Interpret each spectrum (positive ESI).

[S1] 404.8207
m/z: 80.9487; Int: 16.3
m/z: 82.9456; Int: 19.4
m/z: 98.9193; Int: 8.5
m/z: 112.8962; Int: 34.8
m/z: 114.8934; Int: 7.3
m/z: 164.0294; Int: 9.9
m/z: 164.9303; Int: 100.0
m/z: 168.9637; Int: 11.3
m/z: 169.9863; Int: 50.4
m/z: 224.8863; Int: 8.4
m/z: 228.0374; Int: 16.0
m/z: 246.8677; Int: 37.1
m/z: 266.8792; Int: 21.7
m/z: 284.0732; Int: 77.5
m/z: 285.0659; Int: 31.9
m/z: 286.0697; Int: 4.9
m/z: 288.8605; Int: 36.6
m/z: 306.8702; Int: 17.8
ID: Reads as inorganic or metal-containing ion. Confidence 0.65. tR 0.6 min.

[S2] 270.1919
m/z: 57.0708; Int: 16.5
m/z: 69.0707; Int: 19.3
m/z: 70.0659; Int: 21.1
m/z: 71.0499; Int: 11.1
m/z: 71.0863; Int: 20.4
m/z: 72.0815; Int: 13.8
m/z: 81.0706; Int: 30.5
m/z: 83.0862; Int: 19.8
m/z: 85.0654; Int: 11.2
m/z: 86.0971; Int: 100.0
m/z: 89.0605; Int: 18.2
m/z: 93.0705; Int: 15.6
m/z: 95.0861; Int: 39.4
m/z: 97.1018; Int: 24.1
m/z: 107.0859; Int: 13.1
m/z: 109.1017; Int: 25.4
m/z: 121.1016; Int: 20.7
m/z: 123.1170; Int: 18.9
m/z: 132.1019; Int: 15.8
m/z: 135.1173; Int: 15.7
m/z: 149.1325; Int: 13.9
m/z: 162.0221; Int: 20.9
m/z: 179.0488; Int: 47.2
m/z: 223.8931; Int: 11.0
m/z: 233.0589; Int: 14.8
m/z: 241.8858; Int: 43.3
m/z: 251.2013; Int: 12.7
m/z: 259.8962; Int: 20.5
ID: Fragments with one fitting formula: 70.0659 C4H8N+, 69.0707 C5H9+. tR 2.5 min.

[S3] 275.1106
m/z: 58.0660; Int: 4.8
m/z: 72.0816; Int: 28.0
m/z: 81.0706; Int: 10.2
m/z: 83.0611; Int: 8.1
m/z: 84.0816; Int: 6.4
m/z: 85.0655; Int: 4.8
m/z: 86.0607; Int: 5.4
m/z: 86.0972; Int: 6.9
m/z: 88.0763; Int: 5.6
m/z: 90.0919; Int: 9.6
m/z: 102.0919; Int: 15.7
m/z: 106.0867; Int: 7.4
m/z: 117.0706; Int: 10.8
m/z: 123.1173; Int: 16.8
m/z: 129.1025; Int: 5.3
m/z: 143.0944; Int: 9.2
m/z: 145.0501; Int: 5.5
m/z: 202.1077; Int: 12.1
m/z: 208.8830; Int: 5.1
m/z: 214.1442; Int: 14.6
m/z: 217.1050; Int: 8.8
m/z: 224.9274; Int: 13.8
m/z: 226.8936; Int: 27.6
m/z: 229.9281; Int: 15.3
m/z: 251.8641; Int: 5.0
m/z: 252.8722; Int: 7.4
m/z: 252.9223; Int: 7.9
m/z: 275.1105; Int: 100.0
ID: Fragments with one fitting formula: 129.1025 C6H13N2O+, 123.1173 C9H15+, 117.0706 C9H9+, 106.0867 C4H12NO2+, 102.0919 C5H12NO+, 90.0919 C4H12NO+, 88.0763 C4H10NO+, 86.0972 C5H12N+, 86.0607 C4H8NO+, 85.0655 C5H9O+, 84.0816 C5H10N+, 83.0611 C4H7N2+, 81.0706 C6H9+, 72.0816 C4H10N+. tR 2.6 min.

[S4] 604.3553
m/z: 56.0502; Int: 4.8
m/z: 70.0659; Int: 56.8
m/z: 72.0815; Int: 34.9
m/z: 84.0450; Int: 9.1
m/z: 84.0814; Int: 39.7
m/z: 86.0972; Int: 99.0
m/z: 87.0446; Int: 41.2 = C4H7O2+
m/z: 89.0603; Int: 100.0 = C4H9O2+
m/z: 98.1061; Int: 20.3
m/z: 99.0446; Int: 13.3 = C5H7O2+
m/z: 101.0710; Int: 6.0
m/z: 102.0555; Int: 5.6
m/z: 104.0534; Int: 10.4
m/z: 110.0716; Int: 26.5
m/z: 111.0446; Int: 12.2 = C6H7O2+
m/z: 120.0813; Int: 34.8
m/z: 121.0847; Int: 7.2
m/z: 123.1171; Int: 13.6 = C9H15+
m/z: 124.0578; Int: 7.0
m/z: 125.0599; Int: 7.2 = C7H9O2+
m/z: 129.1027; Int: 44.8
m/z: 131.0708; Int: 7.2 = C6H11O3+
m/z: 131.0826; Int: 5.9
m/z: 133.0860; Int: 47.5 = C6H13O3+
m/z: 136.0761; Int: 13.3
m/z: 155.0701; Int: 8.7 = C8H11O3+
m/z: 177.1124; Int: 9.4 = C8H17O4+
m/z: 568.9152; Int: 6.1
ID: Best ion formula, uncertain: C26H54NO14+. Confidence 0.81. tR 2.8 min.

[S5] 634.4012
m/z: 73.0292; Int: 4.9 = C3H5O2+
m/z: 87.0447; Int: 21.7 = C4H7O2+
m/z: 89.0604; Int: 100.0 = C4H9O2+
m/z: 90.0635; Int: 4.4
m/z: 95.0497; Int: 5.6 = C6H7O+
m/z: 107.0707; Int: 5.2 = C4H11O3+
m/z: 111.0445; Int: 7.1 = C6H7O2+
m/z: 133.0862; Int: 45.4 = C6H13O3+
m/z: 177.1124; Int: 5.8 = C8H17O4+
ID: Likely formula C28H56O14 ([M+NH4]+, ion C28H60NO14+). Confidence 0.88. tR 3.0 min.
Candidates, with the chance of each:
- CC(C)(C)OC(=O)COCCOCCOCCOCCOCCOCCOCCOCCOCCOCCOCCO as [M+NH4]+: 0.10
- NCCOCCOCCOCCOCCOCCOCCOCCOCCOCCOCCOCCOCCOCCO as [M+H]+: 0.05
- C=COCCOCCOCCOCCOCCOCCOCCOCCOCCOCCOCCOCCOCCO as [M+NH4]+ (in silico): 0.05
- something else: 0.80

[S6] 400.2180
m/z: 73.0292; Int: 100.0 = C3H5O2+
m/z: 89.0604; Int: 66.7 = C4H9O2+
m/z: 107.0707; Int: 4.2 = C4H11O3+
m/z: 117.0551; Int: 4.6 = C5H9O3+
m/z: 133.0863; Int: 56.1 = C6H13O3+
m/z: 177.1126; Int: 10.9 = C8H17O4+
ID: Best ion formula, uncertain: C16H34NO10+. Confidence 0.65. tR 3.0 min.
Candidates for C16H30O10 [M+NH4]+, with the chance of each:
- O=C(O)CCOCCOCCOCCOCCOCCOCCC(=O)O: 0.38
- O=COCCOCCOCCOCCOCCOCCOCCOC=O (in silico): 0.03
- something else: 0.59

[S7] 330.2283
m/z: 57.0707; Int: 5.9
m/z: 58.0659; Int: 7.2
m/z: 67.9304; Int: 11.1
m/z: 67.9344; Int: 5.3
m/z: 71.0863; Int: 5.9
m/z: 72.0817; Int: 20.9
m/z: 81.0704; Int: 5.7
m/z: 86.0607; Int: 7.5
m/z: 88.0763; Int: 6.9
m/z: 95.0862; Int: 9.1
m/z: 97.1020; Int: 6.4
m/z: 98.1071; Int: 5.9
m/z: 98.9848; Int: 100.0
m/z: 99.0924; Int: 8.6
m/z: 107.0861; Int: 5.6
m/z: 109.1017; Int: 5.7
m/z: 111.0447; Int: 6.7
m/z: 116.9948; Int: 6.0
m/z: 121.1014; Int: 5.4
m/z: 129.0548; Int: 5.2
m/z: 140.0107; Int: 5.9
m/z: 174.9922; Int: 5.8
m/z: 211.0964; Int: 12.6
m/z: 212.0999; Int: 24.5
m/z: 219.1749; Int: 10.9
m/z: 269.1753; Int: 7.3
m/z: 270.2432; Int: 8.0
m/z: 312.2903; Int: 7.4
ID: Fragments with one fitting formula: 129.0548 C6H9O3+, 121.1014 C9H13+, 111.0447 C6H7O2+, 109.1017 C8H13+, 107.0861 C8H11+, 99.0924 C5H11N2+, 97.1020 C7H13+, 95.0862 C7H11+, 88.0763 C4H10NO+, 86.0607 C4H8NO+, 81.0704 C6H9+, 71.0863 C5H11+, 58.0659 C3H8N+. tR 3.4 min.

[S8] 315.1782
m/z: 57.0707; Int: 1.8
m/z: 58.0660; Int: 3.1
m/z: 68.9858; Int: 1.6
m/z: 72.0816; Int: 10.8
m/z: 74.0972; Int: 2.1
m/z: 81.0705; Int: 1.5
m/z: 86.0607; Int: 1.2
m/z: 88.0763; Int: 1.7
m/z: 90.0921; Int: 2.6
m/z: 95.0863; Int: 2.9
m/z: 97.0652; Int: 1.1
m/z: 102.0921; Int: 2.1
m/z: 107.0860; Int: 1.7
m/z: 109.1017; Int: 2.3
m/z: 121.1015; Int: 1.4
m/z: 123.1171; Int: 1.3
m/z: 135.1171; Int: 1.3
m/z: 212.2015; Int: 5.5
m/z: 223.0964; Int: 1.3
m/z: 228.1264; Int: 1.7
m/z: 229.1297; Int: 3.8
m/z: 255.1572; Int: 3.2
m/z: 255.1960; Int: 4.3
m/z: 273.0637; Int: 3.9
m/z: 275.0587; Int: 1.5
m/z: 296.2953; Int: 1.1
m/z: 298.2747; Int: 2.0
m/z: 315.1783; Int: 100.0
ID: Mass differences fit C2H4O2 to 255.1572. Fragments with one fitting formula: 135.1171 C10H15+, 123.1171 C9H15+, 121.1015 C9H13+, 109.1017 C8H13+, 107.0860 C8H11+, 102.0921 C5H12NO+, 97.0652 C6H9O+, 95.0863 C7H11+, 90.0921 C4H12NO+, 88.0763 C4H10NO+, 86.0607 C4H8NO+, 81.0705 C6H9+, 74.0972 C4H12N+, 72.0816 C4H10N+. tR 3.4 min.

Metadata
MS platform: Q Exactive Plus
Run details: run type: pooled QC
Study: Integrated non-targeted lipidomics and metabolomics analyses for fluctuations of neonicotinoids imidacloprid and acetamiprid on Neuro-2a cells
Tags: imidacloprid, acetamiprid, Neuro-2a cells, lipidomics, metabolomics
